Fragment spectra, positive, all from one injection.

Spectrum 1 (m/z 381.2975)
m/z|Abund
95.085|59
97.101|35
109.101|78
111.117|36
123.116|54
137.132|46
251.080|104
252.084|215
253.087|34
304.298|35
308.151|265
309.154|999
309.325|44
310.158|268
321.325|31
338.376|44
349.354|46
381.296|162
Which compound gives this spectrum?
Ion formula probably C21H42NaO4+. This scan alone may not settle the call. Some main peaks are unassigned, so the spectrum may be mixed. Retention time: 32.2 min.

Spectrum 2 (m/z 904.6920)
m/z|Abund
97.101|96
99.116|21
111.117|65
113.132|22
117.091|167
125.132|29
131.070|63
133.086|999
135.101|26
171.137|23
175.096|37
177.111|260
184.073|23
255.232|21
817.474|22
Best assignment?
[M+NH4]+ of C46H94O15; a weak lead is CCCCCCCCCCCCCCCCCCOCCOCCOCCOCCOCCOCCOCCOCCOCCOCCOCCOCCOCCOCCO or something close to it. Estimated probability 0.52. Retention time: 32.3 min.
Fragment ions: 97.101 C7H13+; 111.117 C8H15+; 117.091 C6H13O2+; 131.070 C6H11O3+; 133.086 C6H13O3+; 177.111 C8H17O4+
Candidates for C46H94O15 [M+NH4]+, with the chance of each: CCCCCCCCCCCCCCCCCCOCCOCCOCCOCCOCCOCCOCCOCCOCCOCCOCCOCCOCCOCCO 0.36; not listed 0.64

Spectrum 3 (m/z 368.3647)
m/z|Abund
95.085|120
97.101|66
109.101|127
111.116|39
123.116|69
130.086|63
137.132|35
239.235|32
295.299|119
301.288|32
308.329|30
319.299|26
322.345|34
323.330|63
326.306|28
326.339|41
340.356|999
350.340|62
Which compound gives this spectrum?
Small ions: 123.116 C9H15+, 109.101 C8H13+, 97.101 C7H13+, 95.085 C7H11+. Formula: undetermined. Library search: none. Retention time: 32.4 min.

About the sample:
Organism or sample type: Homo sapiens
Acquired on: LTQ Orbitrap Velos
Study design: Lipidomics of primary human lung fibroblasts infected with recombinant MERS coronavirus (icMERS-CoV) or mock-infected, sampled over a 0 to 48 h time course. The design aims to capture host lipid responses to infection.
Treatment: icMERS-CoV infection
Method: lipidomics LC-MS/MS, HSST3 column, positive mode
Time: 0 h
Material: primary lung fibroblasts
Data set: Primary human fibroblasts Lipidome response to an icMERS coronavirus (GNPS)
